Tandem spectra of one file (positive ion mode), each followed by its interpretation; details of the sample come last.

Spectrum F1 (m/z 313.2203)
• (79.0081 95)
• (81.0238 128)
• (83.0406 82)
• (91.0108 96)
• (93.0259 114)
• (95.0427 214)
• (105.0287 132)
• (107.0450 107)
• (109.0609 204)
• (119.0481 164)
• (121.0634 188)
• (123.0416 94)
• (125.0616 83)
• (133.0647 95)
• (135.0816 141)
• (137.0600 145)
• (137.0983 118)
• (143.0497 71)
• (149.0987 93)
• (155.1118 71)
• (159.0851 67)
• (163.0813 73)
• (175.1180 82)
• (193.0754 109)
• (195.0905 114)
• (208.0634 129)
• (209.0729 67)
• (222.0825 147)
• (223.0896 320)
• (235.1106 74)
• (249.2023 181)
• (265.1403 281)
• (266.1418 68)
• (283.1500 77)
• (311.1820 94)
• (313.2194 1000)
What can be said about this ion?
Formula: undetermined. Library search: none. tR 207 s.

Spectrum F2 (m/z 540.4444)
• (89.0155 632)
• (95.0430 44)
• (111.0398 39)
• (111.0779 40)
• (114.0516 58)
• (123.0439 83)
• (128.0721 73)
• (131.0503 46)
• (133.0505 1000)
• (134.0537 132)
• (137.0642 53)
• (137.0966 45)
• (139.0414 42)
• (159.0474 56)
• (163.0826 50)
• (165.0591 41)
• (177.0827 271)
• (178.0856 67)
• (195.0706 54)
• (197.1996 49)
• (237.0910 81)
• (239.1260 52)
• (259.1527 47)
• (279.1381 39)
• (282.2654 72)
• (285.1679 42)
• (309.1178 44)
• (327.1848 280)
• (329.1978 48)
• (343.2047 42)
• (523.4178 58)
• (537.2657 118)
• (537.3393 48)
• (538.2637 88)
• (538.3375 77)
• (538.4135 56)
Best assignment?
Fragments with one fitting formula: 133.0505 C6H5N4+. Formula: undetermined. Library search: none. tR 236 s.

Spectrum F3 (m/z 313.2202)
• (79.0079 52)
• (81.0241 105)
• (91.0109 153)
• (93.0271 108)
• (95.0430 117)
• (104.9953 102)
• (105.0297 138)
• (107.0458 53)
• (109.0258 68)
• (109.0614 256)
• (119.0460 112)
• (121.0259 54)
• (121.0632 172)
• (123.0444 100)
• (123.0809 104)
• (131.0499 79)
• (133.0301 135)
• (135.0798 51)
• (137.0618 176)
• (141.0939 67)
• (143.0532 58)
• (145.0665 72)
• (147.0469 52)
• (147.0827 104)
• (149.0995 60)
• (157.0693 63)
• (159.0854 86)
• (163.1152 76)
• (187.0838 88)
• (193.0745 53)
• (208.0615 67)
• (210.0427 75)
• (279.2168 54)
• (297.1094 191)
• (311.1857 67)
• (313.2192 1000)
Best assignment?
Fragments with one fitting formula: 123.0809 C8H11O+. Formula: undetermined. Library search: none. tR 205 s.

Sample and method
Organism: Pseudo-nitzschia multistriata
Mass spectrometer: impact HD
Preparation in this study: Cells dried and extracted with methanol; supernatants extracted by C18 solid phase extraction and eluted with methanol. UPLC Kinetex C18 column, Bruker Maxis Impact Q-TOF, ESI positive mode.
Material: culture supernatant (exometabolome)
Extract: methanol; C18 solid phase extraction
Dataset: Pseudo-nitzschia multistriata
Keywords: Pseudo-nitzschia, Natural Products, Endometabolome, Exometabolome
MassIVE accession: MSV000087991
